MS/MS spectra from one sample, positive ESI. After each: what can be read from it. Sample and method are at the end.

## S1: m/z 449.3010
mz:81.0665 int:9 / mz:97.1026 int:10 / mz:98.9843 int:15 [H4O4P+] / mz:109.1012 int:12 [C8H13+] / mz:127.0136 int:22
mz:155.0092 int:78 [C3H8O5P+] / mz:183.0399 int:100 [C5H12O5P+] / mz:199.0299 int:8 / mz:201.0500 int:24 / mz:305.2764 int:12
mz:323.2961 int:10 / mz:447.2571 int:10 / mz:447.2957 int:12 / mz:449.3001 int:29 [C23H46O6P+ (precursor)]
Interpretation: Ion formula probably C23H46O6P+. Retention 580 s.
Structure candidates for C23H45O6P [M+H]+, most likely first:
- CCCCCC=CCC=CCCCCCCCCOCC(O)COP(=O)(O)OCC (in silico): 10%
- CCCCCCCCC=CCCCCCCCC1OCC(COP(=O)(OC)OC)O1: 5%
- not listed: 85%

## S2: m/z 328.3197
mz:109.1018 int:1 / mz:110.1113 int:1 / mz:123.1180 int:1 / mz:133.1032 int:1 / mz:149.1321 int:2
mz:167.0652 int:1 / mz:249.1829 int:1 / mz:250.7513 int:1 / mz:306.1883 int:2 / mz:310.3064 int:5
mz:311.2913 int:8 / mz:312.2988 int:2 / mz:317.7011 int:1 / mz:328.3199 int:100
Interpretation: Composition C20H42NO2+; not identified further. Retention 581 s.

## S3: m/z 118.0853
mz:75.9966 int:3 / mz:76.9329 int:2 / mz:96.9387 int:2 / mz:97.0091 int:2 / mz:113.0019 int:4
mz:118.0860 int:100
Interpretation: Ion formula probably C5H12NO2+. This scan alone may not settle the call. Retention 586 s.

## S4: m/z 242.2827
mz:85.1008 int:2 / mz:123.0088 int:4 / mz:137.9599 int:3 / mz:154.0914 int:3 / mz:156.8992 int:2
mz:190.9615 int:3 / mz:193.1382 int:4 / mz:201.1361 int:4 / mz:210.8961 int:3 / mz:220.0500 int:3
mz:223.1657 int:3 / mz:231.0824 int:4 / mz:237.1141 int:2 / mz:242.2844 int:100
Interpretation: Ion formula probably C16H36N+. This scan alone may not settle the call. Retention 587 s.

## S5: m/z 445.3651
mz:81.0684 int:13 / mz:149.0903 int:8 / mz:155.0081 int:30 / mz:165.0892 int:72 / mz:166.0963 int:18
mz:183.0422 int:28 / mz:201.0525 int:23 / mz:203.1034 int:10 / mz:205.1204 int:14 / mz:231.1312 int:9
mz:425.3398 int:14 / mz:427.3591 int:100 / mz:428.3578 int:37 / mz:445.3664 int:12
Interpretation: Ion formula probably C29H49O3+. Retention 588 s.

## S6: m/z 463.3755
mz:163.1107 int:4 [C11H15O+] / mz:165.0909 int:53 [C10H13O2+] / mz:166.0916 int:5 / mz:177.0918 int:7 / mz:190.0949 int:5
mz:191.1052 int:5 [C12H15O2+] / mz:205.1229 int:12 / mz:427.3551 int:100 [C29H47O2+ (2 H2O lost)] / mz:428.3592 int:31 / mz:445.3679 int:21 [C29H49O3+ (H2O lost)]
mz:461.3228 int:10
Interpretation: Tentatively Cc1c(C)c2c(c(C)c1O)CCC(C)(CCCC(C)CCCC(C)(O)CCCC(C)(C)O)O2 or a related isomer (C29H50O4, [M+H]+). Retention 590 s.
Structure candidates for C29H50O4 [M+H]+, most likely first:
- Cc1c(C)c2c(c(C)c1O)CCC(C)(CCCC(C)CCCC(C)(O)CCCC(C)(C)O)O2: 37%
- CC1=C(C)C(=O)C(CCC(C)(O)CCCC(C)CCCC(C)CCCC(C)(C)O)=C(C)C1=O: 10%
- Cc1c(C)c2c(c(C)c1O)CCC(C)(CCCC(C)CC(O)CC(C)CCCC(C)(C)O)O2: 9%
- Cc1c(C)c2c(c(C)c1O)CC(O)C(C)(CCCC(C)CCCC(C)CCCC(C)CO)O2 (in silico): 4%
- not listed: 40%

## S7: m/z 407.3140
mz:81.0688 int:9 [C6H9+] / mz:95.0841 int:11 [C7H11+] / mz:99.0833 int:8 / mz:105.0676 int:6 / mz:109.1008 int:6 [C8H13+]
mz:122.0951 int:10 / mz:123.0426 int:100 [C7H7O2+] / mz:124.0483 int:6 / mz:137.0607 int:12 / mz:187.1503 int:8
mz:333.2792 int:15 [C22H37O2+ (C3H6O2 lost)] / mz:361.2716 int:98 [C23H37O3+ (C2H6O lost)] / mz:362.2732 int:23 / mz:407.3154 int:64 [C25H43O4+ (precursor)]
Interpretation: Ion formula probably C25H43O4+. This scan alone may not settle the call. Retention 590 s.

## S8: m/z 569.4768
mz:83.0847 int:21 [C6H11+] / mz:111.1147 int:18 / mz:135.1164 int:19 [C10H15+] / mz:137.1313 int:24 [C10H17+] / mz:217.1962 int:23
mz:235.2026 int:34 / mz:253.2140 int:83 [C16H29O2+] / mz:263.2368 int:23 [C18H31O+] / mz:271.2267 int:95 [C16H31O3+] / mz:281.2466 int:100 [C18H33O2+]
mz:282.2495 int:29 / mz:299.2570 int:64 [C18H35O3+] / mz:300.2589 int:19 / mz:569.4765 int:23 [C34H65O6+ (precursor)]
Interpretation: Ion formula probably C34H65O6+. Retention 591 s.

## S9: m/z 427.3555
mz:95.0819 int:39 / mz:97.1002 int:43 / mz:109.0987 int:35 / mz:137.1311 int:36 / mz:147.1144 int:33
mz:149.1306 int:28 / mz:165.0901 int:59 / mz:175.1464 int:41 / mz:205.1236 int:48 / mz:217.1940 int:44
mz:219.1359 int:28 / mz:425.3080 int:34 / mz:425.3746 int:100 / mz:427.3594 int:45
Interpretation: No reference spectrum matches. Formula: undetermined. Small ions: 137.1311 C10H17+, 97.1002 C7H13+. Retention 591 s.

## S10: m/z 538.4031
mz:135.1164 int:5 [C10H15+] / mz:142.0255 int:100 [C2H9NO4P+] / mz:147.1168 int:7 [C11H15+] / mz:149.1323 int:4 [C11H17+] / mz:397.3800 int:28 [C29H49+]
mz:398.3866 int:10 / mz:535.2686 int:21 / mz:536.2695 int:19 / mz:536.4542 int:6
Interpretation: [M+H]+ of C31H56NO4P; probably CCC(CCC(C)C1CCC2C3CC=C4CC(OP(=O)(O)OCCN)CCC4(C)C3CCC12C)C(C)C or a near isomer. Retention 592 s.
Structure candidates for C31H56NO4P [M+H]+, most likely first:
- CCC(CCC(C)C1CCC2C3CC=C4CC(OP(=O)(O)OCCN)CCC4(C)C3CCC12C)C(C)C: 38%
- not listed: 62%

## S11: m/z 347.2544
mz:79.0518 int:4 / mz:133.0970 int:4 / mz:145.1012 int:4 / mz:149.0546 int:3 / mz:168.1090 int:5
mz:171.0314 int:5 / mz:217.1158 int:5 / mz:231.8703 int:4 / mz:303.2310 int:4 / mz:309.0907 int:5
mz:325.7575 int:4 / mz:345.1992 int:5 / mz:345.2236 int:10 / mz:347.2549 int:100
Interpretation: Ion formula probably C20H36NaO3+. Another ion of the same compound would help confirm this. Retention 594 s.

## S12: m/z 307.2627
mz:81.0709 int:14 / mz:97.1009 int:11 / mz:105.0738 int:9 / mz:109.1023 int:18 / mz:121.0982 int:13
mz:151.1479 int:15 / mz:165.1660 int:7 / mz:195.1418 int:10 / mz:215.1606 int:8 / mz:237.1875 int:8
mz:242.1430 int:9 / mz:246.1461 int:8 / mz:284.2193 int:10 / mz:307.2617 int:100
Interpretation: Composition C20H35O2+; not identified further. Retention 594 s.

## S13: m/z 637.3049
mz:147.1161 int:6 [C11H15+] / mz:239.0444 int:3 / mz:337.0235 int:15 / mz:393.0861 int:12 [C15H23O8P2+] / mz:394.0896 int:2
mz:469.1156 int:2 [C21H27O8P2+] / mz:525.1786 int:10 [C25H35O8P2+] / mz:526.1836 int:3 / mz:581.2426 int:39 [C29H43O8P2+ (C4H8 lost)] / mz:582.2462 int:13
mz:637.3056 int:100 [C33H51O8P2+ (precursor)]
Interpretation: Ion formula probably C33H51O8P2+. Retention 595 s.
Structure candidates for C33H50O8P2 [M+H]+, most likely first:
- CC(C)(C)c1ccc(OP2(=O)OCC3(CO2)COP(=O)(Oc2ccc(C(C)(C)C)cc2C(C)(C)C)OC3)c(C(C)(C)C)c1: 29%
- not listed: 71%

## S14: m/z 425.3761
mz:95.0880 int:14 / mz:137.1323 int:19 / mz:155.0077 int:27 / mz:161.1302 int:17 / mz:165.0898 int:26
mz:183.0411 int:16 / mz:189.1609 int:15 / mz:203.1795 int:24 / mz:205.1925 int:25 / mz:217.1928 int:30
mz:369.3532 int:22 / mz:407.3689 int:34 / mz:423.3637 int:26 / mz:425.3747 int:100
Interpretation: Ion formula probably C30H49O+. Retention 596 s.

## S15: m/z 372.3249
mz:86.0959 int:26 [C5H12N+] / mz:88.1115 int:72 [C5H14N+] / mz:105.0705 int:9 / mz:119.0845 int:14 [C9H11+] / mz:131.0815 int:14
mz:132.1041 int:17 / mz:133.0978 int:20 / mz:147.1168 int:10 [C11H15+] / mz:161.1276 int:11 / mz:185.1278 int:11
mz:187.1404 int:11 / mz:285.2265 int:10 / mz:370.3601 int:10 / mz:372.3256 int:100 [C25H42NO+ (precursor)]
Interpretation: Tentatively amylamine-C20:5, CCC=CCC=CCC=CCC=CCC=CCCCC(=O)NCCCCC or a related isomer (C25H41NO, [M+H]+). Retention 597 s.
Structure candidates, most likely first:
- amylamine-C20:5, CCC=CCC=CCC=CCC=CCC=CCCCC(=O)NCCCCC as [M+H]+: 19%
- N-(5-hydroxypentyl)icosa-5,8,11,14-tetraenamide, CCCCCC=CCC=CCC=CCC=CCCCC(=O)NCCCCCO as [M+H-H2O]+: 5%
- not listed: 76%

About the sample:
Sample origin: Mus musculus
Instrument: maXis
Sample: material: feces; treatment: Streptococcus with saline
Dataset: CalTech murine model autism study
Keywords: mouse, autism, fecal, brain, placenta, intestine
